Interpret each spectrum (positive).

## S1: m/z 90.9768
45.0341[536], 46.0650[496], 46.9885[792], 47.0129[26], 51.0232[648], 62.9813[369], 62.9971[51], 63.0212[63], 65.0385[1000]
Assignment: Losses from the precursor: CO to 62.9813. No formula scored well. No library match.

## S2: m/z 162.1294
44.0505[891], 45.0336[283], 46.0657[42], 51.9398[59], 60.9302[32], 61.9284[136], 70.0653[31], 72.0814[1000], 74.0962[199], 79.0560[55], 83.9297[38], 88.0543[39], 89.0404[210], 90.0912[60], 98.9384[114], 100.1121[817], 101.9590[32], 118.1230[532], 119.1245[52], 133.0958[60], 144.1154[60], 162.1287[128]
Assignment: Fragments with one fitting formula: 100.1121 C6H14N+, 74.0962 C4H12N+, 44.0505 C2H6N+. No formula scored well. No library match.

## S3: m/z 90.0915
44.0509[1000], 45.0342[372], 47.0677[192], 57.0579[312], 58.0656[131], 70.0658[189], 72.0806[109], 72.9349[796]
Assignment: C4H12NO+; most likely C4H11NO as [M+H]+. No structure assigned.

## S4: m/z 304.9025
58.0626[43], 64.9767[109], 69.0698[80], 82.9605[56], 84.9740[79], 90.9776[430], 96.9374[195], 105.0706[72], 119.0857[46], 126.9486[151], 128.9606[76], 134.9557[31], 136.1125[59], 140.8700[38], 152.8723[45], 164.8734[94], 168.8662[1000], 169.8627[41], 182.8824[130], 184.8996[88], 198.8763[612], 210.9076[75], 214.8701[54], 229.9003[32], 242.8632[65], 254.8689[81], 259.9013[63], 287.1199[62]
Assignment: Reads as inorganic or metal-containing ion. (p = 0.80).

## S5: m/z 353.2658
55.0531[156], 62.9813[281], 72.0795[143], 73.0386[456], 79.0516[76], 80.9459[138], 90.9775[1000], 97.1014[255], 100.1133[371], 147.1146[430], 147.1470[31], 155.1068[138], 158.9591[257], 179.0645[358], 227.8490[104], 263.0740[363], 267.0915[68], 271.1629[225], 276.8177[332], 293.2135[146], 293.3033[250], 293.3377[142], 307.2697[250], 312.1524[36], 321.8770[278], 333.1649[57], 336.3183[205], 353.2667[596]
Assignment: Fragments with one fitting formula: 97.1014 C7H13+, 73.0386 C2H5N2O+, 72.0795 C4H10N+, 55.0531 C4H7+. No formula scored well. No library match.

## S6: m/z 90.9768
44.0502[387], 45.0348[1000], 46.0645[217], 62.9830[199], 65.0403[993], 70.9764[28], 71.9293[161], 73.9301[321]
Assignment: No formula scored well. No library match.

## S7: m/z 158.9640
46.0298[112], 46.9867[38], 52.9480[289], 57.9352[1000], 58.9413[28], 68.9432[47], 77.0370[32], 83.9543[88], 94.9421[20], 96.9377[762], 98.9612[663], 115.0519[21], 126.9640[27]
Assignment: Reads as inorganic or metal-containing ion. (p = 0.80).

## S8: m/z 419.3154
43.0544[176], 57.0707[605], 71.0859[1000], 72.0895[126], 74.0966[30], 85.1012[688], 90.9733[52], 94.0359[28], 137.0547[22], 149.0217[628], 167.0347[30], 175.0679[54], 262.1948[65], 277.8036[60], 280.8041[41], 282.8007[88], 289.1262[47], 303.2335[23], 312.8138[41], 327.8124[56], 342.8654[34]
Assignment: Tentative composition C26H43O4+. The call may need more than this one scan. (p = 0.62).
Annotated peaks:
- m/z 85.1012 C6H13+
- m/z 71.0859 C5H11+
- m/z 57.0707 C4H9+
- m/z 43.0544 C3H7+

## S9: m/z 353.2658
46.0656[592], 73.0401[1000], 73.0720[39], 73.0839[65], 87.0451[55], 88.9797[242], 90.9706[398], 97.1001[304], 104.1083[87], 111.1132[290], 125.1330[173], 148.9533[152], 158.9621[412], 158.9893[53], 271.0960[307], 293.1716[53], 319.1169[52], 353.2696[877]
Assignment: Fragments with one fitting formula: 125.1330 C9H17+, 97.1001 C7H13+, 87.0451 C4H7O2+, 73.0401 C2H5N2O+, 46.0656 C2H8N+. No formula scored well. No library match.

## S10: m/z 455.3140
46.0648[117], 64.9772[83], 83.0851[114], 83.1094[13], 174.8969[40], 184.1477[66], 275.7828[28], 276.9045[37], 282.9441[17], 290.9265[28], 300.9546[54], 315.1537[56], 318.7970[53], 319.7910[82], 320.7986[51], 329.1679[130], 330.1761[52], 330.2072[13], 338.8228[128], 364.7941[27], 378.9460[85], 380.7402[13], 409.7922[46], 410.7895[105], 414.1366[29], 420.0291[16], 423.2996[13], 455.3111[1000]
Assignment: Fragments with one fitting formula: 83.0851 C6H11+, 46.0648 C2H8N+. No formula scored well. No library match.

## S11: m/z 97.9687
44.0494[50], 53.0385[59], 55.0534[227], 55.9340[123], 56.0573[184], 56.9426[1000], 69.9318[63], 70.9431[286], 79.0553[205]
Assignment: Reads as inorganic or metal-containing ion. (p = 0.80).

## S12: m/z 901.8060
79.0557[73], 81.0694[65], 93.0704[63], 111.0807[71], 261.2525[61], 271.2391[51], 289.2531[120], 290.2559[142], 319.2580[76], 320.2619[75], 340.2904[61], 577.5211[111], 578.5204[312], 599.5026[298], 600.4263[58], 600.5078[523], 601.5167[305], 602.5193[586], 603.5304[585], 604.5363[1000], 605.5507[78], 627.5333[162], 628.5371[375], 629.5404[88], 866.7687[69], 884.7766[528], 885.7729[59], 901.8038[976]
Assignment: Losses from the precursor: NH3 to 884.7766. Fragments with one fitting formula: 93.0704 C7H9+, 81.0694 C6H9+. No formula scored well. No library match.

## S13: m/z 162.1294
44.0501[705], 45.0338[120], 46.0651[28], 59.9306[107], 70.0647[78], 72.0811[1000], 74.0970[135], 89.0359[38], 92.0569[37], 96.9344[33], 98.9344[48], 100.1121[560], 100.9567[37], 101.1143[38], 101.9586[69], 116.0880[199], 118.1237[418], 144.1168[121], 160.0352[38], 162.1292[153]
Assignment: Losses from the precursor: C2H6O to 116.0880. Fragments with one fitting formula: 100.1121 C6H14N+, 44.0501 C2H6N+. No formula scored well. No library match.

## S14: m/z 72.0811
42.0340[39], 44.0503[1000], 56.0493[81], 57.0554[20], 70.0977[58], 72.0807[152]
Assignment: C4H10N+; most likely C4H9N as [M+H]+. No structure assigned. (p = 0.84).
Annotated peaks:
- m/z 72.0807 C4H10N+ (precursor)
- m/z 56.0493 C3H6N+ loss of CH4
- m/z 44.0503 C2H6N+ loss of C2H4

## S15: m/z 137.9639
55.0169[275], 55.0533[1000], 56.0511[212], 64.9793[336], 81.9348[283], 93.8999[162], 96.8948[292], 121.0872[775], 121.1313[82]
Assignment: No formula scored well. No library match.

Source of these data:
Source: Homo sapiens
Mass spectrometer: 6545 Q-TOF LC/MS
Project: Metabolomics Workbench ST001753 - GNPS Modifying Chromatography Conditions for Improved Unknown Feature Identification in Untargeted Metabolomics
